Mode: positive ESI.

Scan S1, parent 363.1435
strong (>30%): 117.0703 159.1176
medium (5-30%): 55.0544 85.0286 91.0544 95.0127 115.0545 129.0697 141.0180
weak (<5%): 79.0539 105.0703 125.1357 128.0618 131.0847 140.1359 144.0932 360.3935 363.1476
Small ions: 141.0180 C6H5O4+, 129.0697 C10H9+, 117.0703 C9H9+, 115.0545 C9H7+, 95.0127 C5H3O2+, 91.0544 C7H7+, 85.0286 C4H5O2+, 55.0544 C4H7+. Often a marker: 91.0544 (benzyl or tropylium); isomers are possible. Elutes at 4.8 min.

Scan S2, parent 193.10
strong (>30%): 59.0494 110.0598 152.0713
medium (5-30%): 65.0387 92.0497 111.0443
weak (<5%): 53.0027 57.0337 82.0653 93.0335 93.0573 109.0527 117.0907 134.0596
Small ions: 65.0387 C5H5+, 59.0494 C3H7O+. Elutes at 4.8 min.

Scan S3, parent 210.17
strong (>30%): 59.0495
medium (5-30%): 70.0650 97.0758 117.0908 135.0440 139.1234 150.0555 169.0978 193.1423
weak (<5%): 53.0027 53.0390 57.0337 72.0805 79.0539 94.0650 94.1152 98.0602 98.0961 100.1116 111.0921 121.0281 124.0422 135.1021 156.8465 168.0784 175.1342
Small ions: 139.1234 C8H15N2+, 97.0758 C5H9N2+. Elutes at 4.8 min.

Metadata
Organism or sample type: Homo sapiens
Instrument: Q Exactive
Study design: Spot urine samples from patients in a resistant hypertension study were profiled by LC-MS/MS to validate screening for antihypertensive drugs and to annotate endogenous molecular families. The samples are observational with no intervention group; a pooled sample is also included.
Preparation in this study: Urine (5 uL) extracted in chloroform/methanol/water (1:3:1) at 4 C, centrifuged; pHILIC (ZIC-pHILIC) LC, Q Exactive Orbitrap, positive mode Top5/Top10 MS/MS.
Clinical group: resistant hypertension patients
Smoking: NonSmoker
Extract: chloroform/methanol/water (1:3:1)
Material: urine
Method: pHILIC, Q Exactive, positive mode MS/MS
Data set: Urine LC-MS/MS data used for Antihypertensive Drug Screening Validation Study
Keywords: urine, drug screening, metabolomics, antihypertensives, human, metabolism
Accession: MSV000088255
